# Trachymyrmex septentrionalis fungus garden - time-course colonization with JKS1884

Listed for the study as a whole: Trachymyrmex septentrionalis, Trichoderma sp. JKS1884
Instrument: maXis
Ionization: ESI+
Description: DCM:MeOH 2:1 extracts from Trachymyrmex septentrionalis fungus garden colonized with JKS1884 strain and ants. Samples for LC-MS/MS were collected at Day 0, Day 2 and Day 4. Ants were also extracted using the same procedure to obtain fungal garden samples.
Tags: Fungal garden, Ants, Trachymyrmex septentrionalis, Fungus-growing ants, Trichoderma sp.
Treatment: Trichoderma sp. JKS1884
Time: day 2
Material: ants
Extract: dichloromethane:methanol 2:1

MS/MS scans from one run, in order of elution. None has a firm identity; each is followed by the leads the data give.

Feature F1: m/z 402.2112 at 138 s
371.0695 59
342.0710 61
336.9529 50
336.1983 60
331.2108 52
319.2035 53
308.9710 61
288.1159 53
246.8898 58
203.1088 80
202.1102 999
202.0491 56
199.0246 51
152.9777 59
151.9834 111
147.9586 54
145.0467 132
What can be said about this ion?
Ion formula C19H32NO8+; adduct and structure open. This scan alone may not settle the call. Much of the strong signal is not assigned to this ion.

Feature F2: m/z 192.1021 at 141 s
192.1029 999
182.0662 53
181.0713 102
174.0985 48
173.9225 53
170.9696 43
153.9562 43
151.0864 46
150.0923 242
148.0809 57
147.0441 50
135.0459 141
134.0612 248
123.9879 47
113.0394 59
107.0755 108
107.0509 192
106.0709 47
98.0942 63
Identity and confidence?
Tentative composition C11H14NO2+.

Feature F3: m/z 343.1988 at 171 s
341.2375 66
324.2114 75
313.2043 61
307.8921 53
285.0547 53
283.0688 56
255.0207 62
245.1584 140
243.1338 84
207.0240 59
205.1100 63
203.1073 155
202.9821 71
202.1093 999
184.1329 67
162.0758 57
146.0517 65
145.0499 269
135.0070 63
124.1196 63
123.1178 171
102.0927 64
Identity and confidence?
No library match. No formula scored well. Fragments with one fitting formula: 123.1178 C9H15+, 102.0927 C5H12NO+.

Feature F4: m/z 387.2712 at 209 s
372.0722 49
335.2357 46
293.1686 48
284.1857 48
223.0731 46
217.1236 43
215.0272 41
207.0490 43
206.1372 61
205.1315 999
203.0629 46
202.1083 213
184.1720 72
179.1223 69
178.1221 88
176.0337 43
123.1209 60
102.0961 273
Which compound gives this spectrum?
Tentative composition C20H36N4NaO2+. This scan alone may not settle the call. (p = 0.76).
Peaks:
  m/z 217.1236 C14H17O2+
  m/z 205.1315 C10H18N2NaO+
  m/z 202.1083 C10H15N2NaO+•

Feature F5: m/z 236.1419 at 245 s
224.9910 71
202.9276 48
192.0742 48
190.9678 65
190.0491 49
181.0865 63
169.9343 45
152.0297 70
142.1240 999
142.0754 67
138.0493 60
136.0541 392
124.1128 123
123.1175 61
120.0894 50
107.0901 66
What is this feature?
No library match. Candidate ion formulas, none certain: C9H22N3O2S+ (score 0.10, explains 48%). Fragments with one fitting formula: 142.1240 C8H16NO+, 124.1128 C8H14N+, 123.1175 C9H15+.

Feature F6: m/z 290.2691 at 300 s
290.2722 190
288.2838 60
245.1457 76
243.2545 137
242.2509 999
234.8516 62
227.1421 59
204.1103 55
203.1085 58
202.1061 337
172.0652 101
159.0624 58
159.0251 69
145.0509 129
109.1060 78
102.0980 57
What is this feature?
Tentative composition C16H36NO3+. This scan alone may not settle the call. Much of the strong signal is not assigned to this ion.

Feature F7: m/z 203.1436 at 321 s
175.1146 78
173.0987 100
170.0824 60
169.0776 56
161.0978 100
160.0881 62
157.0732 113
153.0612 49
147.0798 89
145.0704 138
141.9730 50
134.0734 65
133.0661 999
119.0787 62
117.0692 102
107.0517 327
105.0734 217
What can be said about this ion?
Tentative composition C14H19O+. This spectrum alone may not be enough to confirm it. (p = 0.63).
Peaks:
  m/z 161.0978 C11H13O+
  m/z 133.0661 C9H9O+

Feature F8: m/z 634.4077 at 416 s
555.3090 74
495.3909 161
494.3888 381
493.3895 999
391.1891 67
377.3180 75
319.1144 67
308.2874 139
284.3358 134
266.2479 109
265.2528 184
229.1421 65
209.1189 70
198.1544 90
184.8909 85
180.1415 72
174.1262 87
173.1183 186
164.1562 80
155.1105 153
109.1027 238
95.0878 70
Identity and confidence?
Tentative composition C32H61NO9P+.
Peaks:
  m/z 494.3888 C29H52NO5+
  m/z 493.3895 C30H53O5+
  m/z 391.1891 C18H32O7P+
  m/z 377.3180 C21H46O3P+
  m/z 266.2479 C17H32NO+
  m/z 265.2528 C18H33O+
  m/z 209.1189 C12H17O3+
  m/z 173.1183 C9H17O3+
  m/z 109.1027 C8H13+

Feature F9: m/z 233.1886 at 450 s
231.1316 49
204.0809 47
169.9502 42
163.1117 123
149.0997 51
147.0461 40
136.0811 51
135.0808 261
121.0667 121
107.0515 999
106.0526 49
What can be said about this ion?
Tentative composition C16H25O+. This spectrum alone may not be enough to confirm it. Much of the strong signal is not assigned to this ion.

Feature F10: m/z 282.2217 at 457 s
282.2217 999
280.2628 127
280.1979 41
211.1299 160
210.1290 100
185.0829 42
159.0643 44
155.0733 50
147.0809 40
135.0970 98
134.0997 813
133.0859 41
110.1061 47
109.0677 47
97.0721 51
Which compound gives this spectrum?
Tentative composition C20H28N+. This scan alone may not settle the call.

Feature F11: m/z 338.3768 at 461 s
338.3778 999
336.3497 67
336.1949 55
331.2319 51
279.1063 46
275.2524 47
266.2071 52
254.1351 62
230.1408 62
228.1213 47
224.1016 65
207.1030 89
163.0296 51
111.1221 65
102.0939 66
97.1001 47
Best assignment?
Tentative composition C23H48N+. This scan alone may not settle the call.

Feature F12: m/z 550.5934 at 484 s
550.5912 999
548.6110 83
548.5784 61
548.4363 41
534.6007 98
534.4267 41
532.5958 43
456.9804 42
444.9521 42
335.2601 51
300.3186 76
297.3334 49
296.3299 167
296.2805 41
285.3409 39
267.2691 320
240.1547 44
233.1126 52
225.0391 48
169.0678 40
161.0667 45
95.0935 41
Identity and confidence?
Tentative composition C37H76NO+. This scan alone may not settle the call.

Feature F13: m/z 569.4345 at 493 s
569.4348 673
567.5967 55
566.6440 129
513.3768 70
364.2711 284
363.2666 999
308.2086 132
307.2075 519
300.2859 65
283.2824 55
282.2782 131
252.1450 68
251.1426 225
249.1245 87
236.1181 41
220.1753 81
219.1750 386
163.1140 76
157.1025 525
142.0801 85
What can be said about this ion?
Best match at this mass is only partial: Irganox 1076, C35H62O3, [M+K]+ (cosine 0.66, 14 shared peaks). No formula scored well. Fragments with one fitting formula: 157.1025 C12H13+.

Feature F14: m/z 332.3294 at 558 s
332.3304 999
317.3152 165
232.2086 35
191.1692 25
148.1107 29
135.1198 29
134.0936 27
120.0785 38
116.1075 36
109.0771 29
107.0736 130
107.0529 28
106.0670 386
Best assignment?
Ion formula C23H42N+; adduct and structure open. This scan alone may not settle the call.

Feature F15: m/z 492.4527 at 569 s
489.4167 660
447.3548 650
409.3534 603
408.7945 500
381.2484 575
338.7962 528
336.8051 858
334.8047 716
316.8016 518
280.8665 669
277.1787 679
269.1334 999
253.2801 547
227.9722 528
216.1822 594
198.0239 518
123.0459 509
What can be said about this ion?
Tentative composition C30H63KNO+. This ion alone may not settle the call. Much of the strong signal is not assigned to this ion.

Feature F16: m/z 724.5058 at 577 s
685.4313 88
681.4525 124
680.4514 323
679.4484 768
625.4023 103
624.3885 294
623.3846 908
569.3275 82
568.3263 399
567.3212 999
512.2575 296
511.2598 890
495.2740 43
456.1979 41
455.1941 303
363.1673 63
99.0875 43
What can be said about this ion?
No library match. Candidate ion formulas, none certain: C37H75NO10P+ (score 0.09, explains 74%).

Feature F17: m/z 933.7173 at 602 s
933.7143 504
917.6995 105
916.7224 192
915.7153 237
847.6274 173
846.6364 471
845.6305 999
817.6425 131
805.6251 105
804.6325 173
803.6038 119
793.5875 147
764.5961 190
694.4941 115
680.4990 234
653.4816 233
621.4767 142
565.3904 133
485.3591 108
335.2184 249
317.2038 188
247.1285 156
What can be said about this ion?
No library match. No formula scored well. Precursor loses H2O to 915.7153.

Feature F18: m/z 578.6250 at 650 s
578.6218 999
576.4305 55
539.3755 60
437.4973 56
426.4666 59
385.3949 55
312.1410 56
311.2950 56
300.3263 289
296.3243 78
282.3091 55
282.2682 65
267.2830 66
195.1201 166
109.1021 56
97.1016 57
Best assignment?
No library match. No formula scored well. Fragments with one fitting formula: 109.1021 C8H13+, 97.1016 C7H13+.

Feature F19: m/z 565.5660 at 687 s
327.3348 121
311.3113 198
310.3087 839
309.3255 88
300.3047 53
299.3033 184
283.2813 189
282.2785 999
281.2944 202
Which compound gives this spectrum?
Tentative composition C36H73N2O2+. This spectrum alone may not be enough to confirm it.

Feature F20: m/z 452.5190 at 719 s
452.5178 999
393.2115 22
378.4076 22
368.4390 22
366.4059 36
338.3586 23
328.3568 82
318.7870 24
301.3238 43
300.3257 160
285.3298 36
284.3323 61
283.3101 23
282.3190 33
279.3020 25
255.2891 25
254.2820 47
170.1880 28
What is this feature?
Tentative composition C31H66N+. This scan alone may not settle the call.
